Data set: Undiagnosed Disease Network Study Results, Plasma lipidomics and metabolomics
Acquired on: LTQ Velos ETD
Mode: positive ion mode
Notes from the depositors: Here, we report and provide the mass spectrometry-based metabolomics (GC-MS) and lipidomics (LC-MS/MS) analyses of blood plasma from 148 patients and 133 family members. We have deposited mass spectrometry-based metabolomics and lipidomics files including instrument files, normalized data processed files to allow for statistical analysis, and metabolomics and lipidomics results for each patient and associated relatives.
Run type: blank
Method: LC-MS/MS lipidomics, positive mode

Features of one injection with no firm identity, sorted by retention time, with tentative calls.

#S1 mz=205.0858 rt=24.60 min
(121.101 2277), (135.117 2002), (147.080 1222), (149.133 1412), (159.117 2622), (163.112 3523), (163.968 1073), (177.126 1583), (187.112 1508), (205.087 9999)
Tentative composition C12H13O3+. A better scan would help confirm this.

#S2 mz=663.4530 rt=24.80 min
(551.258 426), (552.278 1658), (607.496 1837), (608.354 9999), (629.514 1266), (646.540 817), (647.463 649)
Composition C42H64O4P+; not identified further. A better scan would help confirm this. Much of the strong signal is not assigned to this ion.

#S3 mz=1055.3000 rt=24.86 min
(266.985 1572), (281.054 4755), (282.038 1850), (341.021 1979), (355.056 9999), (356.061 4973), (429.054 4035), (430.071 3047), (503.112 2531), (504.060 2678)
Reads as siloxane background ion. A better scan would help confirm this. (p = 0.93)

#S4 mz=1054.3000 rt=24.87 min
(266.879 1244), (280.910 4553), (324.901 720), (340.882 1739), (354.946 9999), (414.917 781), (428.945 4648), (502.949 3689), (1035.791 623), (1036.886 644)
Reads as siloxane background ion. A better scan would help confirm this. (p = 0.93)

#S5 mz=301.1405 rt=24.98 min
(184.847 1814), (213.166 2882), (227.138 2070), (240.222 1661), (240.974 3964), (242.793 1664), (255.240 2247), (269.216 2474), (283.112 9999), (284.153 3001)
Composition C16H22NaO4+; not identified further. This ion alone may not settle the call. Much of the strong signal is not assigned to this ion.

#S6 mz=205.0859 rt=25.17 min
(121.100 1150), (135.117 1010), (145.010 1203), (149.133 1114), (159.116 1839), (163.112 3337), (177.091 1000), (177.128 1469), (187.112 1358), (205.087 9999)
Tentative composition C12H13O3+. A better scan would help confirm this.

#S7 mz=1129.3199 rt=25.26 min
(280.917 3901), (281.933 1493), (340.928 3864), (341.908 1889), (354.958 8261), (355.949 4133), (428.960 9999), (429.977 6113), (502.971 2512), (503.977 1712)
Reads as siloxane background ion. A better scan would help confirm this. (p = 0.93)

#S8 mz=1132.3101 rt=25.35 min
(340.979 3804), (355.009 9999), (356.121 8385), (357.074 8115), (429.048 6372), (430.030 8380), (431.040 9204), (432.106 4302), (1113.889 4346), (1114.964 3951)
Reads as siloxane background ion. A better scan would help confirm this. (p = 0.93)

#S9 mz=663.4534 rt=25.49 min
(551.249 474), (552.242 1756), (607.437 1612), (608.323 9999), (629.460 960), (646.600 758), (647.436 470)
Composition C42H64O4P+; not identified further. A better scan would help confirm this. Much of the strong signal is not assigned to this ion.

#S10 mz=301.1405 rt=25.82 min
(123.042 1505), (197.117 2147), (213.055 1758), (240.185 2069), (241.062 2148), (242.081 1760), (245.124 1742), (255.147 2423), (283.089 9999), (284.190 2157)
Tentative composition C16H22NaO4+. A better scan would help confirm this. Much of the strong signal is not assigned to this ion.

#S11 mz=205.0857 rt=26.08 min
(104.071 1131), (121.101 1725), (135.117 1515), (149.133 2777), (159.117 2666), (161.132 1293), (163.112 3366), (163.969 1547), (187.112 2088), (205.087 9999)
Tentative composition C12H13O3+. The call may need more than this one scan.

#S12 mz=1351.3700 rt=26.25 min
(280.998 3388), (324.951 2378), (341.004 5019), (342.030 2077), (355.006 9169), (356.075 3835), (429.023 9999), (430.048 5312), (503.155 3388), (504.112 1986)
Reads as siloxane background ion. A better scan would help confirm this. (p = 0.93)

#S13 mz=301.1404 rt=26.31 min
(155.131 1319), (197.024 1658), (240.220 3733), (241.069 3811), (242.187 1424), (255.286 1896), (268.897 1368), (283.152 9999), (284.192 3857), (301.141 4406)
Tentative composition C16H22NaO4+. A better scan would help confirm this. Much of the strong signal is not assigned to this ion.

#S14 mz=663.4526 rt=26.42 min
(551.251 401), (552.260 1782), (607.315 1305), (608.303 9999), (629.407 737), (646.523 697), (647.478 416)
Composition C42H64O4P+; not identified further. A better scan would help confirm this. Much of the strong signal is not assigned to this ion.

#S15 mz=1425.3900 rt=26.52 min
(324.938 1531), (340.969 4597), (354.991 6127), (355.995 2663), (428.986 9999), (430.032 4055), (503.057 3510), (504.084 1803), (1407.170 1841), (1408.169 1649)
Reads as siloxane background ion. A better scan would help confirm this. (p = 0.93)

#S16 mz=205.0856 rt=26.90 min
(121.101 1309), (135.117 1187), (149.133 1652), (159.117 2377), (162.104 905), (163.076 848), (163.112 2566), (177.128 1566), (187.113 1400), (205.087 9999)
Tentative composition C12H13O3+.

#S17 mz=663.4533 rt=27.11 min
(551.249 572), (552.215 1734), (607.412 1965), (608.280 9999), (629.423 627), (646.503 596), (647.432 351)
Composition C42H64O4P+; not identified further. A better scan would help confirm this. Much of the strong signal is not assigned to this ion.

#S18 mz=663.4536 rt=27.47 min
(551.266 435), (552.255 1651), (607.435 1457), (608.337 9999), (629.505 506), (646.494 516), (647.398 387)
Composition C42H64O4P+; not identified further. A better scan would help confirm this. Much of the strong signal is not assigned to this ion.

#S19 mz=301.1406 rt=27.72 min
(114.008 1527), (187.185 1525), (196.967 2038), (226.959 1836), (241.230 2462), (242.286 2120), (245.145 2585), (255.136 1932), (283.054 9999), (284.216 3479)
Tentative composition C16H22NaO4+. A better scan would help confirm this. Much of the strong signal is not assigned to this ion.

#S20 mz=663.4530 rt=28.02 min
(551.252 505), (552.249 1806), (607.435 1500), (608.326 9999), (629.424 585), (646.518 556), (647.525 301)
Composition C42H64O4P+; not identified further. A better scan would help confirm this. Much of the strong signal is not assigned to this ion.

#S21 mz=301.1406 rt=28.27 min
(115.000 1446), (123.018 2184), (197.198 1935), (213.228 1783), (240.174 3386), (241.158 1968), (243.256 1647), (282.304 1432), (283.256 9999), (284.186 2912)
Tentative composition C16H22NaO4+. Much of the strong signal is not assigned to this ion.

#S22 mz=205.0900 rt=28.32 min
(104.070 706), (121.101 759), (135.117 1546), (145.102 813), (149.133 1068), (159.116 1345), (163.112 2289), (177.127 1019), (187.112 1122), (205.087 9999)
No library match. No formula scored well. Low-mass fragments fit 159.116 C12H15+.

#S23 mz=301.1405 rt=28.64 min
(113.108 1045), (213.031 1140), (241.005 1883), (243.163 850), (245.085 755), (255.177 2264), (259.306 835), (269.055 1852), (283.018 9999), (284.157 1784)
Tentative composition C16H22NaO4+. A better scan would help confirm this. Much of the strong signal is not assigned to this ion.

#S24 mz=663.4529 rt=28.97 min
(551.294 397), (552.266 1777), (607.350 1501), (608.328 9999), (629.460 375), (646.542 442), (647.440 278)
Composition C42H64O4P+; not identified further. A better scan would help confirm this. Much of the strong signal is not assigned to this ion.

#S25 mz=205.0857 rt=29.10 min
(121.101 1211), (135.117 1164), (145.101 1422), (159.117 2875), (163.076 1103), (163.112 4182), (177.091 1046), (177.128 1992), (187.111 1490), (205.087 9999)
Composition C12H13O3+; not identified further. A better scan would help confirm this.

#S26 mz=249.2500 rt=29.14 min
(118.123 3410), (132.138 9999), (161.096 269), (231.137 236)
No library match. No formula scored well.

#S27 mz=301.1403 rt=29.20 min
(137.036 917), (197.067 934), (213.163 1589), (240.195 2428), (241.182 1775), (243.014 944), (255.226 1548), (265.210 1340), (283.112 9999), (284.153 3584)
Tentative composition C16H22NaO4+. A better scan would help confirm this. Much of the strong signal is not assigned to this ion.

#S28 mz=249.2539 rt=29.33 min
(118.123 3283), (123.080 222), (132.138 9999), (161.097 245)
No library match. No formula scored well. Low-mass fragments fit 132.138 C7H18NO+, 118.123 C6H16NO+.

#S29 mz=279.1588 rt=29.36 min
(149.023 9999) C8H5O3+, (279.156 1127) precursor
[M+H]+ of C16H22O4; a weak lead is Dibutyl phthalate, CCCCOC(=O)c1ccccc1C(=O)OCCCC or something close to it. Likely class: Benzene and substituted derivatives. (p = 0.52).
Structure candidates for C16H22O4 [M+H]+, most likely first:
- Dibutyl phthalate, CCCCOC(=O)c1ccccc1C(=O)OCCCC 0.52
- Diisobutyl phthalate, CC(C)COC(=O)c1ccccc1C(=O)OCC(C)C 0.07
- MEHP, CCCCC(CC)COC(=O)c1ccccc1C(=O)O 0.05
- none of these 0.36

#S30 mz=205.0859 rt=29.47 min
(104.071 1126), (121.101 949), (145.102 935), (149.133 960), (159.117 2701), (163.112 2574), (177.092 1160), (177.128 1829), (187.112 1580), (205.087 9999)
Tentative composition C12H13O3+. A better scan would help confirm this.

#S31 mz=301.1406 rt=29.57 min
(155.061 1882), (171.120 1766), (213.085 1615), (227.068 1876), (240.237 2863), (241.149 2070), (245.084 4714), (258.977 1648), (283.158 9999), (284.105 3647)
Tentative composition C16H22NaO4+. A better scan would help confirm this. Much of the strong signal is not assigned to this ion.

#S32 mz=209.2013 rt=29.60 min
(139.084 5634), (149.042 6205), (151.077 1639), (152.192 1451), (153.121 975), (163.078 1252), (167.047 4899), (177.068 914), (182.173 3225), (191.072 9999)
Composition C13H25N2+; not identified further. A better scan would help confirm this. Much of the strong signal is not assigned to this ion.

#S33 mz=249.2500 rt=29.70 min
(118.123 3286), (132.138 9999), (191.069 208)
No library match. No formula scored well.

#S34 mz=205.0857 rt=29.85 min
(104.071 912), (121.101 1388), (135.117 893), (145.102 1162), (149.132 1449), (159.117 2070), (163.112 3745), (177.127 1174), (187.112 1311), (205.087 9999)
Composition C12H13O3+; not identified further. A better scan would help confirm this.
